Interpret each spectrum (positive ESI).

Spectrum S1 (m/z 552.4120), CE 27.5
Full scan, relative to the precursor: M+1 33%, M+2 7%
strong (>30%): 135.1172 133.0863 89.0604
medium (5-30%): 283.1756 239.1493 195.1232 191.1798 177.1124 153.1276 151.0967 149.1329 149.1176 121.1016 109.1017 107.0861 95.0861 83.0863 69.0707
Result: Tentative composition C28H58NO9+. Estimated probability 0.64. Elutes at 1.8 min.
Peak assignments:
m/z 283.1756 C12H27O7+
m/z 239.1493 C10H23O6+
m/z 195.1232 C8H19O5+
m/z 191.1798 C14H23+
m/z 177.1124 C8H17O4+
m/z 153.1276 C10H17O+
m/z 151.0967 C6H15O4+
m/z 133.0863 C6H13O3+
m/z 109.1017 C8H13+
m/z 107.0861 C8H11+
m/z 95.0861 C7H11+
m/z 89.0604 C4H9O2+
m/z 83.0863 C6H11+
m/z 69.0707 C5H9+

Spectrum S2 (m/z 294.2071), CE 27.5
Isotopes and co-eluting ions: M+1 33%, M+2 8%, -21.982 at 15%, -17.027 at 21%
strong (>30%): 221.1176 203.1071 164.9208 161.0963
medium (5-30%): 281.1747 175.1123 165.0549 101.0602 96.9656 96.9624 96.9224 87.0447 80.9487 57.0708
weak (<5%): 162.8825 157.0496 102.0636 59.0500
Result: Ion C17H28NO3+, likely [M+NH4]+ of C17H24O3; structure open. Estimated probability 0.86. Elutes at 1.8 min.
Peak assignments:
m/z 221.1176 C13H17O3+ (loss of C4H11N)
m/z 175.1123 C12H15O+
m/z 165.0549 C9H9O3+
m/z 161.0963 C11H13O+
m/z 101.0602 C5H9O2+
m/z 87.0447 C4H7O2+
m/z 59.0500 C3H7O+
m/z 57.0708 C4H9+

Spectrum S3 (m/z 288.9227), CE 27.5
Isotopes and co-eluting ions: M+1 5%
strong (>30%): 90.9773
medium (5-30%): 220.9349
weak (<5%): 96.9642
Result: Reads as inorganic or metal-containing ion. A better scan would help confirm this. Estimated probability 0.78. Elutes at 1.8 min.

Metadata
Source: Homo sapiens
Instrument: Thermo Q Exactive Orbitrap
Sample: clinical group: healthy; extract: hexane phase (neutral lipids); material: adipose tissue; chromatography: Reversed phase; Thermo Accucore C18 (150 x 2.1mm,2.6um); sample source: Gluteal WAT
Study: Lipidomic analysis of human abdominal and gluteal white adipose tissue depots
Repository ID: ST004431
